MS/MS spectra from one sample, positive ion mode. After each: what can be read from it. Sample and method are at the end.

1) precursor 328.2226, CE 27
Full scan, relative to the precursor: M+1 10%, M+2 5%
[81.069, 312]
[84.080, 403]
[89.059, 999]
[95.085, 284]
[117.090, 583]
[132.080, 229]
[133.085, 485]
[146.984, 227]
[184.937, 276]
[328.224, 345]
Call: Tentative composition C16H35KNO3+. This ion alone may not settle the call. RT 0.9 min.
Peak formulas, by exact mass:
- 81.069: C6H9+
- 84.080: C5H10N+
- 95.085: C7H11+
- 117.090: C6H13O2+
- 328.224: precursor

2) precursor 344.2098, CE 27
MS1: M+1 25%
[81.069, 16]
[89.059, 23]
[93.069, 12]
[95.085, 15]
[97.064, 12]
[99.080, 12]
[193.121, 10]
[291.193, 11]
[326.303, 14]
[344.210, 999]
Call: Low-mass fragments fit 89.059 C4H9O2+. RT 0.9 min.

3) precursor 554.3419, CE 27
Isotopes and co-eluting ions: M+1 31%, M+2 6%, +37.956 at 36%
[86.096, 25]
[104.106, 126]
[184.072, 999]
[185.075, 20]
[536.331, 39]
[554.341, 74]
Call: Likely formula C26H52NO9P ([M+H]+, ion C26H53NO9P+). Likely class: Glycerophospholipids. RT 0.9 min.
Structure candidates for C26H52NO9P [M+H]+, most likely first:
- CC(=O)OC(COCCCCCCCCCCCCCCCC(=O)O)COP(=O)([O-])OCC[N+](C)(C)C: 9%
- none of these: 91%
Peak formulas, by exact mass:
- 104.106: C5H14NO+
- 184.072: C5H15NO4P+
- 554.341: precursor

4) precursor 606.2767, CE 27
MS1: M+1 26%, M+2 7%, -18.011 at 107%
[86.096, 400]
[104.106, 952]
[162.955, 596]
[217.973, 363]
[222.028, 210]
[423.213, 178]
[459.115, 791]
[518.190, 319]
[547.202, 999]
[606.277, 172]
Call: Tentatively the lipid PC 18:1;O2 (C26H50NO10P, [M+K]+). This ion alone may not settle the call. RT 0.9 min.
Peak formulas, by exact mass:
- 86.096: C5H12N+
- 104.106: C5H14NO+
- 162.955: C2H5KO4P+
- 518.190: C21H38KNO9P+
- 547.202: C23H41KO10P+
- 606.277: precursor

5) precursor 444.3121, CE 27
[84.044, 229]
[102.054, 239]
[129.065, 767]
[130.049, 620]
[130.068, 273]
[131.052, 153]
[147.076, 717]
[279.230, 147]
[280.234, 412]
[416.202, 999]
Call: Tentative composition C23H43N2O6+. The selected precursor is its M+1 isotope peak. The spectrum may be mixed. RT 0.9 min.

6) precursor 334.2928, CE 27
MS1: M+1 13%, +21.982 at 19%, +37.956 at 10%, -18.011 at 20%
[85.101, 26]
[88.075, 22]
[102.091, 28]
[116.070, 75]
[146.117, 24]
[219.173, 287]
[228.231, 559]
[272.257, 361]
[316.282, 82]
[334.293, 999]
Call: Likely formula C18H39NO4 ([M+H]+, ion C18H40NO4+). RT 0.9 min.
Structure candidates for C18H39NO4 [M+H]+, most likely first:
- 2-[2-[decyl-[2-(2-hydroxyethoxy)ethyl]amino]ethoxy]ethanol, CCCCCCCCCCN(CCOCCO)CCOCCO: 45%
- OCCCCCCCCCCCCN(CCO)CCOCCO (in silico): 5%
- none of these: 50%
Peak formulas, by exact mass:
- 85.101: C6H13+
- 102.091: C5H12NO+
- 116.070: C5H10NO2+
- 146.117: C7H16NO2+
- 228.231: C14H30NO+
- 272.257: C16H34NO2+
- 316.282: C18H38NO3+
- 334.293: precursor

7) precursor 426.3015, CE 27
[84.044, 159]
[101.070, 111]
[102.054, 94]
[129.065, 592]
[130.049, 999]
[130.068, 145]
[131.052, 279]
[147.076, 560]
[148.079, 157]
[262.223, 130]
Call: Likely formula C23H40N2O5 ([M+H]+, ion C23H41N2O5+). Likely class: Carboxylic acids and derivatives. The selected precursor is its M+1 isotope peak. The spectrum may be mixed. RT 0.9 min.

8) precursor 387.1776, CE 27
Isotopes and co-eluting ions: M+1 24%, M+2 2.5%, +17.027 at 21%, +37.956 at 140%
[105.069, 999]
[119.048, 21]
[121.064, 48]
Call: Tentatively Cc1ccc(C2OC3COC(c4ccc(C)cc4)OC3C(C(O)CO)O2)cc1 (C22H26O6, [M+H]+). RT 0.9 min.
Structure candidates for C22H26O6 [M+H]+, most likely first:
- Cc1ccc(C2OC3COC(c4ccc(C)cc4)OC3C(C(O)CO)O2)cc1: 66%
- Cc1ccccc1C1OC2COC(c3ccccc3C)OC2C(C(O)CO)O1: 3%
- none of these: 31%
Peak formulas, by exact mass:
- 105.069: C8H9+
- 121.064: C8H9O+

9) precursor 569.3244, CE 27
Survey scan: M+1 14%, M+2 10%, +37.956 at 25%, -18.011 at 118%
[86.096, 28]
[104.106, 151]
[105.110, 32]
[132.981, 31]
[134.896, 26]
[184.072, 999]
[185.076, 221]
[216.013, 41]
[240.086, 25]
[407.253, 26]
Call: Tentatively the lipid PC 18:1;O2 (C26H50NO10P, [M+H]+). The selected precursor is its M+1 isotope peak. RT 0.9 min.

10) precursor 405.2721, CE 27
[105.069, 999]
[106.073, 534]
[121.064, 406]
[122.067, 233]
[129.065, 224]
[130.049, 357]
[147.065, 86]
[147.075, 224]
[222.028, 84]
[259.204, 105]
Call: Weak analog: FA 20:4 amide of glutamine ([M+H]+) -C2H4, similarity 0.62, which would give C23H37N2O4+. The spectrum may be mixed. RT 0.9 min.

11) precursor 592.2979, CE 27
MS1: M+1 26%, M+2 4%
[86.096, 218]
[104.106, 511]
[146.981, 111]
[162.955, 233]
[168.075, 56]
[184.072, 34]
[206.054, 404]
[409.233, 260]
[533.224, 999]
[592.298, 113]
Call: Tentatively the lipid PC 18:0;O (C26H52NO9P, [M+K]+). This ion alone may not settle the call. RT 0.9 min.
Peak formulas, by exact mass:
- 86.096: C5H12N+
- 104.106: C5H14NO+
- 162.955: C2H5KO4P+
- 533.224: C23H43KO9P+
- 592.298: precursor

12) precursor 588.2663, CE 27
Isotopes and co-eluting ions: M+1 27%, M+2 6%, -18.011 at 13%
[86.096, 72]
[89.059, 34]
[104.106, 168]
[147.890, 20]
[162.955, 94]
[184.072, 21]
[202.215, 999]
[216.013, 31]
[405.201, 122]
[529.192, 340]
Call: Tentative composition C26H48KNO9P+. This ion alone may not settle the call. RT 0.9 min.
Peak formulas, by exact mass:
- 86.096: C5H12N+
- 104.106: C5H14NO+
- 162.955: C2H5KO4P+
- 202.215: C12H28NO+
- 529.192: C23H39KO9P+

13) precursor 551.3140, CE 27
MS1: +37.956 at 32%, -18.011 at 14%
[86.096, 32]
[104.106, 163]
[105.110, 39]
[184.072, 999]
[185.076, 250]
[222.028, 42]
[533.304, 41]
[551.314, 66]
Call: Tentative composition C26H49NO9P+. The selected precursor is its M+1 isotope peak. RT 0.9 min.

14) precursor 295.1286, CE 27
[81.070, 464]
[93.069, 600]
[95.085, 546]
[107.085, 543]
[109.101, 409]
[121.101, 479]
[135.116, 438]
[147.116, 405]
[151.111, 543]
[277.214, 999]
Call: Not annotated. The spectrum may be mixed. RT 0.9 min.

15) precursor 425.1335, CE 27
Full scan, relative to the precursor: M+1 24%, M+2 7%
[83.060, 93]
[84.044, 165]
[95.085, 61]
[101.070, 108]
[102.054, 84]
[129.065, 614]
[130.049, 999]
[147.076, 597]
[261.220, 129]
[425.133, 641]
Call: The ion is C22H26KO6+. This ion alone may not settle the call. Some main peaks are unassigned, so the spectrum may be mixed. RT 0.9 min.

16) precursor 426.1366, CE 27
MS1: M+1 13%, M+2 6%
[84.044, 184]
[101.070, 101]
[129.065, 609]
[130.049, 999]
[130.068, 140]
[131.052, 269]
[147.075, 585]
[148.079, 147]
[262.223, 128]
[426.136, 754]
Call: Low-mass fragments fit 101.070 C4H9N2O+. RT 0.9 min.

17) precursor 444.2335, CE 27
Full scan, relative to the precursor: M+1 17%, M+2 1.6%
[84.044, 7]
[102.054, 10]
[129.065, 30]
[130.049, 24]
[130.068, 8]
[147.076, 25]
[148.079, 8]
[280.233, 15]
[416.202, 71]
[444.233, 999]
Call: Precursor loses C2H4 to 416.202. Low-mass fragments fit 102.054 C4H8NO2+. RT 0.9 min.

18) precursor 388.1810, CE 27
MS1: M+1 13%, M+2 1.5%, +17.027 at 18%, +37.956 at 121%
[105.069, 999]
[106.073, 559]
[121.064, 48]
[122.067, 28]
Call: Tentatively Cc1ccc(C2OC3COC(c4ccc(C)cc4)OC3C(C(O)CO)O2)cc1 (C22H26O6, [M+H]+). The selected precursor is its M+1 isotope peak. RT 0.9 min.

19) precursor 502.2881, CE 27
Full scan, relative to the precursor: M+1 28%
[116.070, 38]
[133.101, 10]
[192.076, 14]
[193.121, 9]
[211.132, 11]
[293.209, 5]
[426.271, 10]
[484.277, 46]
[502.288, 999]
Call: Precursor loses H2O to 484.277. Low-mass fragments fit 116.070 C5H10NO2+. Tentative formulas, best first: C25H45NO7P+, score 0.33; C27H40N3O6+, score 0.10. RT 0.9 min.

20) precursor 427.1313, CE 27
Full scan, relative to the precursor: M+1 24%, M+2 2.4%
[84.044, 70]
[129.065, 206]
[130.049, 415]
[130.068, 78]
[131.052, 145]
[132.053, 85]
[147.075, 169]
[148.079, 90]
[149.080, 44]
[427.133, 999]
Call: Tentative formulas, best first: C22H23N2O5S+, score 0.15. RT 0.9 min.

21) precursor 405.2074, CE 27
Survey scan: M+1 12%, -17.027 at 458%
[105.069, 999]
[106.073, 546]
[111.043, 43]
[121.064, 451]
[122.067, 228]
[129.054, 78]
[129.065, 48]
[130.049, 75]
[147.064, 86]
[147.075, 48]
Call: Tentative composition C21H34KO5+. This ion alone may not settle the call. RT 1.0 min.
Peak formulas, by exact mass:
- 105.069: C8H9+
- 111.043: C6H7O2+
- 121.064: C8H9O+
- 129.054: C6H9O3+
- 147.064: C6H11O4+

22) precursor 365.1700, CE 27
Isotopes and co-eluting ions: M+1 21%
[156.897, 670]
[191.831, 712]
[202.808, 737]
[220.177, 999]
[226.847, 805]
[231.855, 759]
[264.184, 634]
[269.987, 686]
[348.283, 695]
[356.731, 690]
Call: Tentative composition C18H25N2O6+. RT 1.0 min.

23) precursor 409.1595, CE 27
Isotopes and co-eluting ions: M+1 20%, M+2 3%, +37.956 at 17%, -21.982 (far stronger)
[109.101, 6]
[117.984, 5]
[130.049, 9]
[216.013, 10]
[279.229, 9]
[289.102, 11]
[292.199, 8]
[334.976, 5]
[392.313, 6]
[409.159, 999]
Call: The ion is C22H26NaO6+. This ion alone may not settle the call. RT 1.0 min.

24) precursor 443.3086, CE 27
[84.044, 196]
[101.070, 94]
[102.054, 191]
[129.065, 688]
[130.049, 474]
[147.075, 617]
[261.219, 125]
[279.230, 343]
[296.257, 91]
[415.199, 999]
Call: Tentative composition C23H43N2O6+. This ion alone may not settle the call. The spectrum may be mixed. RT 1.0 min.
Peak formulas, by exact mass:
- 84.044: C4H6NO+
- 101.070: C4H9N2O+
- 102.054: C4H8NO2+
- 129.065: C5H9N2O2+
- 130.049: C5H8NO3+
- 147.075: C5H11N2O3+
- 261.219: C18H29O+
- 279.230: C18H31O2+
- 296.257: C18H34NO2+

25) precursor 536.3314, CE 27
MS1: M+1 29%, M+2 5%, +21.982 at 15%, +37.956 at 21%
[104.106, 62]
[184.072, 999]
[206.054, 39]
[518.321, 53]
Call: Tentatively the lipid LPC 18:2;O (C26H50NO8P, [M+H]+). RT 1.0 min.
Peak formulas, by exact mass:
- 104.106: C5H14NO+
- 184.072: C5H15NO4P+
- 518.321: C26H49NO7P+

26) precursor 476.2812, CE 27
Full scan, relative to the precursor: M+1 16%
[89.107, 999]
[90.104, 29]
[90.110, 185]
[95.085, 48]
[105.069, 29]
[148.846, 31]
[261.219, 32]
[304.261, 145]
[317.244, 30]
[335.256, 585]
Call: The ion is C23H43NO7P+. A better scan would help confirm this. Some main peaks are unassigned, so the spectrum may be mixed. RT 1.0 min.

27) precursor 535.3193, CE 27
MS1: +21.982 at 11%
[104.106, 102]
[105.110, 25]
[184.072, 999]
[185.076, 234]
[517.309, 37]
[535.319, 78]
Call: Tentatively the lipid PC 18:2 (C26H48NO8P, [M+H]+). The selected precursor is its M+1 isotope peak. RT 1.0 min.

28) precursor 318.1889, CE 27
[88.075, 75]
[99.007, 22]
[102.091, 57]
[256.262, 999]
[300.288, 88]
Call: Tentative composition C15H28NO6+. The call may need more than this one scan. The spectrum may be mixed. RT 1.0 min.

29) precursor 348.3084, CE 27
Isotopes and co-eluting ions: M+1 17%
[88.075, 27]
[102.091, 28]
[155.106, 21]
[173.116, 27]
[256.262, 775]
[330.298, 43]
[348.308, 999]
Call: Tentative composition C19H42NO4+. RT 1.0 min.
Peak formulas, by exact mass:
- 256.262: C16H34NO+
- 330.298: C19H40NO3+
- 348.308: precursor

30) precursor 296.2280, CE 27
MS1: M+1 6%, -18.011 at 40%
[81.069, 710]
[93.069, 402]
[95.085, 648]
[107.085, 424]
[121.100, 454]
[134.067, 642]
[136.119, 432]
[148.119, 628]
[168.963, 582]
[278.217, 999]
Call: The ion is C18H31O3+. The selected precursor is its M+1 isotope peak. RT 1.0 min.

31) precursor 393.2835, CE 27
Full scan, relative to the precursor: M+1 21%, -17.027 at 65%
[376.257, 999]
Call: Tentatively CC(C)(C)C(=O)Nc1cc(NC(=O)C(C)(C)C)cc(NC(=O)C(C)(C)C)c1 (C21H33N3O3, [M+NH4]+). This ion alone may not settle the call. RT 1.0 min.
Peak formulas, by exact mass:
- 376.257: C21H34N3O3+

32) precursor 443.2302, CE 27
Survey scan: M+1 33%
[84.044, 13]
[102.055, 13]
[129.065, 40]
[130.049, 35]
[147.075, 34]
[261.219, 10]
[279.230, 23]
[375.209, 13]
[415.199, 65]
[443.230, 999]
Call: Precursor loses C2H4 to 415.199. Low-mass fragments fit 102.055 C4H8NO2+. Tentative formulas, best first: C23H31N4O5+, score 0.10. RT 1.0 min.

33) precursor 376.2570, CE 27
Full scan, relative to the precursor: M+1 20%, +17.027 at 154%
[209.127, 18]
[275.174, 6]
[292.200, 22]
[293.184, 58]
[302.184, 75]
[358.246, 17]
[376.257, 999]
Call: [M+H]+ of C21H33N3O3, probably CC(C)(C)C(=O)Nc1cc(NC(=O)C(C)(C)C)cc(NC(=O)C(C)(C)C)c1. RT 1.0 min.
Structure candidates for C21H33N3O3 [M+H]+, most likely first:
- CC(C)(C)C(=O)Nc1cc(NC(=O)C(C)(C)C)cc(NC(=O)C(C)(C)C)c1: 76%
- none of these: 24%
Peak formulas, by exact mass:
- 209.127: C11H17N2O2+
- 275.174: C16H23N2O2+ from *c1cc(NC(=O)C(C)(C)C)cc(NC(=O)C(C)(C)C)c1
- 292.200: C16H26N3O2+ from *Nc1cc(NC(=O)C(C)(C)C)cc(NC(=O)C(C)(C)C)c1
- 293.184: C16H25N2O3+
- 302.184: C17H24N3O2+
- 358.246: C21H32N3O2+
- 376.257: precursor

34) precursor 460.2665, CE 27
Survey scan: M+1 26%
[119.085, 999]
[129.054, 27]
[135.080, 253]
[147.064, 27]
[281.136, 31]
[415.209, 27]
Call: Tentative formulas, best first: C26H38NO6+, score 0.36. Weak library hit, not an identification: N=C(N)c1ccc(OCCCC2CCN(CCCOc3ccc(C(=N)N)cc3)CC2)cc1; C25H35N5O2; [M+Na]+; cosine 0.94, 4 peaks. RT 1.0 min.

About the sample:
Source: Helicoverpa armigera
Instrument: Thermo Fusion Tribrid Orbitrap
Method: positive mode
Time: mid response (12-24 h)
Medium: artificial diet
Treatment: artificial diet (control)
Material: whole larvae
Sample: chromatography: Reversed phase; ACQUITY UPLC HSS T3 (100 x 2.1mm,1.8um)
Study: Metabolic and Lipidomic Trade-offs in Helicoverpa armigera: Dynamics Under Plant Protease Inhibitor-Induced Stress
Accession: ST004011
